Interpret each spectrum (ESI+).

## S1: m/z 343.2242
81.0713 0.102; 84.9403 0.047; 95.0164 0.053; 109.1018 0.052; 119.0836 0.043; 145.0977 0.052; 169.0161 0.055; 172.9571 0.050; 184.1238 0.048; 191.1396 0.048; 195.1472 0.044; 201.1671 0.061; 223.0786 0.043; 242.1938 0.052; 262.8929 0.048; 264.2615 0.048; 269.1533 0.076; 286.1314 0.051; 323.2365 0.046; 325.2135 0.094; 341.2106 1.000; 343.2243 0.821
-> Tentative composition C20H32NaO3+. RT = 8.2 min

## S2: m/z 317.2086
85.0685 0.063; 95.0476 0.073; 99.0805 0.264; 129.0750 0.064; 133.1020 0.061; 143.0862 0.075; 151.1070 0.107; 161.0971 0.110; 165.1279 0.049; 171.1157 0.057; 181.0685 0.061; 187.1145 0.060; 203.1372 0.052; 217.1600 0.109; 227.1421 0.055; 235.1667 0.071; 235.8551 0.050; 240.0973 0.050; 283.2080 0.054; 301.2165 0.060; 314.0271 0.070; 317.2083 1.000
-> Composition C18H30NaO3+; not identified further. This ion alone may not settle the call. RT = 8.2 min

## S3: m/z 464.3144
94.0725 0.024; 98.0957 0.023 "C6H12N+"; 99.0432 0.023 "C5H7O2+"; 107.0862 0.035 "C8H11+"; 142.0275 0.053; 168.9929 0.025; 171.0007 0.038; 173.0231 0.048; 193.1312 0.026; 271.8769 0.023; 292.3001 0.522 "C20H38N+"; 293.3042 0.091; 294.2966 0.025; 310.3115 0.145 "C20H40NO+"; 311.3212 0.028; 312.3082 0.030; 390.2793 0.041; 391.2787 0.024; 446.3052 0.170; 447.3135 0.038; 458.5082 0.025; 464.3141 1.000 "C23H47NO6P+ precursor"
-> Probably LPE O-18:2, C23H46NO6P, as [M+H]+. Confidence 0.74. RT = 8.2 min

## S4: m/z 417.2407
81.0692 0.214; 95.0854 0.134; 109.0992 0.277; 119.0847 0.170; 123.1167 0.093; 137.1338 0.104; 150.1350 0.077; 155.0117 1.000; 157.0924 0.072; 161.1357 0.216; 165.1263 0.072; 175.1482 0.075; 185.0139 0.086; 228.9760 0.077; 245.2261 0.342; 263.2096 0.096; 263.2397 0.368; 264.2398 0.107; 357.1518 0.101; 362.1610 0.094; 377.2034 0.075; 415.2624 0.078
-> Tentative composition C21H38O6P+. RT = 8.2 min

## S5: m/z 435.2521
81.0693 0.109 "C6H9+"; 95.0864 0.124 "C7H11+"; 98.9849 0.164 "H4O4P+"; 109.1019 0.069 "C8H13+"; 121.1033 0.082; 123.1162 0.057 "C9H15+"; 137.1335 0.045; 147.1174 0.059 "C11H15+"; 155.0106 0.687 "C3H8O5P+"; 173.0210 0.155 "C3H10O6P+"; 175.1476 0.054 "C13H19+"; 245.2278 0.266; 246.2296 0.073; 263.2375 0.942 "C18H31O+"; 264.2403 0.106; 337.2741 1.000 "C21H37O3+ loss of H3PO4"; 338.2781 0.229; 417.2421 0.125
-> Tentatively the lipid LPA 18:2 (C21H39O7P, [M+H]+). Confidence 0.57. RT = 8.2 min

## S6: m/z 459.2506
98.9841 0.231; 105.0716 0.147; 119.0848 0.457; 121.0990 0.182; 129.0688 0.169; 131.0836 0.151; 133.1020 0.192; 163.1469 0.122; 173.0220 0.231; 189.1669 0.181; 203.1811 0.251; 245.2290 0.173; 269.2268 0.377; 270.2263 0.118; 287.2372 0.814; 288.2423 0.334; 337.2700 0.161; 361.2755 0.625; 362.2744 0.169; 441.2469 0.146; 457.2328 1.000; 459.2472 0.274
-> Tentative composition C23H40O7P+. A better scan would help confirm this. RT = 8.2 min

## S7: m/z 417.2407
81.0714 0.211; 95.0864 0.368 "C7H11+"; 98.9835 0.159 "H4O4P+"; 109.1019 0.089 "C8H13+"; 119.0849 0.084 "C9H11+"; 121.1018 0.163 "C9H13+"; 123.1188 0.074; 127.1129 0.061; 133.0995 0.106; 149.1322 0.071 "C11H17+"; 151.1544 0.091; 155.0100 1.000 "C3H8O5P+"; 156.0139 0.071; 176.1505 0.063; 179.1772 0.096; 181.1598 0.098; 245.2284 0.639; 263.2360 0.589; 264.2401 0.141; 359.1925 0.061; 390.2670 0.069; 417.2348 0.101
-> Tentative composition C21H38O6P+. Confidence 0.58. RT = 8.2 min

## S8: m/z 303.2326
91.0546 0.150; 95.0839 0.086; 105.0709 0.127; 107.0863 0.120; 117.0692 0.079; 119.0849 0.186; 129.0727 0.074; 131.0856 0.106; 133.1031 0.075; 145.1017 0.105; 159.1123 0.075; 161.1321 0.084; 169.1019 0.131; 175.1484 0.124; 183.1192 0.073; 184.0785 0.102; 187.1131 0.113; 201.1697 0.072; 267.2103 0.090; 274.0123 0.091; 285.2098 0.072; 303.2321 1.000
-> Composition C20H31O2+; not identified further. RT = 8.2 min

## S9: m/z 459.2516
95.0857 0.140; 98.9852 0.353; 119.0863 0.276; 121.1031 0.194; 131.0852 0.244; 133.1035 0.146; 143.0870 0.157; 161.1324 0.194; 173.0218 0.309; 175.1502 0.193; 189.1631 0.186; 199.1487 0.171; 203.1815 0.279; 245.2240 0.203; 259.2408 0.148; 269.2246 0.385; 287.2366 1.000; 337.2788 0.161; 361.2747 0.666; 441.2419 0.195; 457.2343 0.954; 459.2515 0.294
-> Tentatively the lipid LPA 20:4 (C23H39O7P, [M+H]+). RT = 8.2 min

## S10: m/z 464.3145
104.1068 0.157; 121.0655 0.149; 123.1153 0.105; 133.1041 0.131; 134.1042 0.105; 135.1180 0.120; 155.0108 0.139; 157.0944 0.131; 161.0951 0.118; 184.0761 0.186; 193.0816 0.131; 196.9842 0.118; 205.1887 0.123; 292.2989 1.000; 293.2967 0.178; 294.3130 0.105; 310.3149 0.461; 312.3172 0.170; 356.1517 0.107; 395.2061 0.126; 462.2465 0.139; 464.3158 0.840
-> Composition C23H47NO6P+; not identified further. A better scan would help confirm this. RT = 8.2 min

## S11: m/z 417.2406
81.0680 0.079; 95.0846 0.097 "C7H11+"; 97.0669 0.043; 97.1012 0.052 "C7H13+"; 98.0703 0.046; 98.9841 0.209 "H4O4P+"; 109.1038 0.052; 119.0848 0.062 "C9H11+"; 123.1141 0.063; 137.1342 0.076; 143.0201 0.041; 155.0103 1.000 "C3H8O5P+"; 156.0144 0.072; 163.1507 0.057; 174.9889 0.045; 191.0052 0.040; 212.0239 0.044; 233.0016 0.044; 245.2291 0.215; 263.2354 0.430; 264.2465 0.173; 415.1974 0.075
-> Tentative composition C21H38O6P+. A better scan would help confirm this. Confidence 0.72. RT = 8.2 min.
Ranked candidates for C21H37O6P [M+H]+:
- CPA(18:2(9Z,12Z)/0:0), CCCCCC=CCC=CCCCCCCCC(=O)OCC1COP(=O)(O)O1 25%
- none of these 75%

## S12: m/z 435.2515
81.0696 0.074 "C6H9+"; 93.0698 0.062 "C7H9+"; 95.0861 0.098 "C7H11+"; 98.9840 0.237 "H4O4P+"; 109.1014 0.091 "C8H13+"; 121.1017 0.047 "C9H13+"; 123.1165 0.060 "C9H15+"; 133.1000 0.055; 135.1175 0.062 "C10H15+"; 137.1313 0.046; 149.1318 0.052 "C11H17+"; 155.0111 0.778 "C3H8O5P+"; 173.0220 0.155 "C3H10O6P+"; 245.2272 0.210 "C18H29+"; 246.2326 0.048; 263.2377 0.905 "C18H31O+"; 264.2430 0.141; 337.2747 1.000 "C21H37O3+ loss of H3PO4"; 338.2800 0.176; 417.2421 0.189
-> Tentatively the lipid LPA 18:2 (C21H39O7P, [M+H]+). Confidence 0.57. RT = 8.2 min

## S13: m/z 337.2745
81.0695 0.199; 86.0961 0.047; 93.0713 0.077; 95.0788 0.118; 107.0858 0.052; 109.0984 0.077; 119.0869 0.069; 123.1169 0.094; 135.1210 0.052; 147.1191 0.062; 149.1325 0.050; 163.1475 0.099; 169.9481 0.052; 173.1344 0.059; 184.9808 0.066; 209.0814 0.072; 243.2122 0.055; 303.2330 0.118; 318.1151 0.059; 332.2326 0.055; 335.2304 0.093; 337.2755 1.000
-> By mass alone: 149.1325 C11H17+, 123.1169 C9H15+, 107.0858 C8H11+, 86.0961 C5H12N+, 81.0695 C6H9+. Formula: undetermined. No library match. RT = 8.3 min

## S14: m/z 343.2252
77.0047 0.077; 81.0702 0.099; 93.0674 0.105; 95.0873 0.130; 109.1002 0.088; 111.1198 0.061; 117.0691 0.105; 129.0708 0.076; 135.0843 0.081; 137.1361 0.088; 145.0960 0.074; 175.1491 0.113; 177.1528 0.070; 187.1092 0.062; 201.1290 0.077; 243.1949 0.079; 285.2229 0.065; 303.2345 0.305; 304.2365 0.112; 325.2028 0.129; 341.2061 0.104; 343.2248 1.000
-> Composition C20H32NaO3+; not identified further. A better scan would help confirm this. RT = 8.3 min

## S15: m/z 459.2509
98.9843 0.294 "H4O4P+"; 105.0701 0.131 "C8H9+"; 119.0865 0.245 "C9H11+"; 121.1016 0.124 "C9H13+"; 133.0997 0.215; 147.1163 0.201 "C11H15+"; 155.0121 0.177; 157.1006 0.154 "C12H13+"; 171.1163 0.121 "C13H15+"; 173.0226 0.210; 175.1507 0.144; 189.1635 0.223 "C14H21+"; 203.1796 0.322 "C15H23+"; 259.2446 0.131; 269.2266 0.564 "C20H29+"; 287.2388 1.000; 288.2383 0.270; 361.2743 0.540 "C23H37O3+ loss of H3PO4"; 362.2765 0.133; 441.2369 0.155; 457.2347 0.739; 459.2453 0.176 "C23H40O7P+ precursor"
-> Composition C23H40O7P+; not identified further. Confidence 0.93. RT = 8.3 min

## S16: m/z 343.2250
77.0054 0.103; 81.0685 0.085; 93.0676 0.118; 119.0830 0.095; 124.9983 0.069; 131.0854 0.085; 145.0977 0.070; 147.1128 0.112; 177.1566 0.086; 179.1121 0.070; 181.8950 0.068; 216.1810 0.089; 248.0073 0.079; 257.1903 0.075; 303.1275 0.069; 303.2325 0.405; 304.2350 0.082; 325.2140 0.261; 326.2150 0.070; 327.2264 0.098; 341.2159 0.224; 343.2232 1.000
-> Tentative composition C20H32NaO3+. RT = 8.3 min

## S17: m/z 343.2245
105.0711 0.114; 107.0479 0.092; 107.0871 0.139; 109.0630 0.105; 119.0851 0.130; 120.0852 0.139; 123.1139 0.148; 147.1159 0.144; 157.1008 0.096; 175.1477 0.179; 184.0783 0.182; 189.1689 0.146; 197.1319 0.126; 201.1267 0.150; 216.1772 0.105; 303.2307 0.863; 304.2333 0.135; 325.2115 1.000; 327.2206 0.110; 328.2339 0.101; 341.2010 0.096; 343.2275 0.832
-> By mass alone: 157.1008 C12H13+, 119.0851 C9H11+. Formula: undetermined. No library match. RT = 8.3 min

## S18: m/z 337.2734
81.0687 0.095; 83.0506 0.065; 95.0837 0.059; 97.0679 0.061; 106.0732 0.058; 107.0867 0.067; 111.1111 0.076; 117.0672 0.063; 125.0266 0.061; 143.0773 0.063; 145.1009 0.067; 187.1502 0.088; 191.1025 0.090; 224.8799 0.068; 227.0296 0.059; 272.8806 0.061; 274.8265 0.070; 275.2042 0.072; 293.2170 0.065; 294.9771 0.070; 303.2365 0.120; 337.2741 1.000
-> Tentative composition C21H37O3+. A better scan would help confirm this. RT = 8.3 min

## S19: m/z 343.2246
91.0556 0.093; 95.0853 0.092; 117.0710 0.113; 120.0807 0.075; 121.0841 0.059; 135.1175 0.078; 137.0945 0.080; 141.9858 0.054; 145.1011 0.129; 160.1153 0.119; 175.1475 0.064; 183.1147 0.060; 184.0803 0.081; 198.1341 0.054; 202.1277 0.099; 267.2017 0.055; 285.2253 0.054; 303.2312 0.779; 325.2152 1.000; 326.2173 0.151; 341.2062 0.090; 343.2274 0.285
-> C20H32NaO3+; most likely C20H32O3 as [M+Na]+. No structure assigned. RT = 8.3 min

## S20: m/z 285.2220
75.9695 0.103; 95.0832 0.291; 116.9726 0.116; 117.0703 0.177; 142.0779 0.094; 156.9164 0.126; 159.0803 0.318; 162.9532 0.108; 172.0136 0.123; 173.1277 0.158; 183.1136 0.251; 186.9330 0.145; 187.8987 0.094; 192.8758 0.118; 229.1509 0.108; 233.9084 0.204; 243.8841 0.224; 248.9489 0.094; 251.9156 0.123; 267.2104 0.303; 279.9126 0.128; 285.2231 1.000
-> Mass differences fit H2O to 267.2104. By mass alone: 117.0703 C9H9+. Formula: undetermined. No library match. RT = 8.3 min

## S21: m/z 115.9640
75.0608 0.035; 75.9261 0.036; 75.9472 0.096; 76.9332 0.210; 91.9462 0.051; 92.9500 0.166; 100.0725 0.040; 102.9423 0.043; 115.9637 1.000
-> Likely inorganic or metal-containing ion. Confidence 0.80. RT = 8.3 min

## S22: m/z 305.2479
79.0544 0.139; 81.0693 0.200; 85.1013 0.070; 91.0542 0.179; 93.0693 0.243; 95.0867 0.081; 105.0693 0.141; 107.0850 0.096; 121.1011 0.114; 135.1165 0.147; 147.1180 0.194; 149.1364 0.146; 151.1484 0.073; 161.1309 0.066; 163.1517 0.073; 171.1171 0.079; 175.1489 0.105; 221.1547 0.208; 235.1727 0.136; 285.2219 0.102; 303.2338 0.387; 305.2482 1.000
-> Composition C20H33O2+; not identified further. RT = 8.4 min

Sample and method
Species: Homo sapiens
MS platform: maXis 4G
Preparation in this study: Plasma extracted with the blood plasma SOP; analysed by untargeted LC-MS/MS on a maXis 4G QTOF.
Material: blood plasma
Clinical group: healthy
Title: Nobel twin study blood plasma
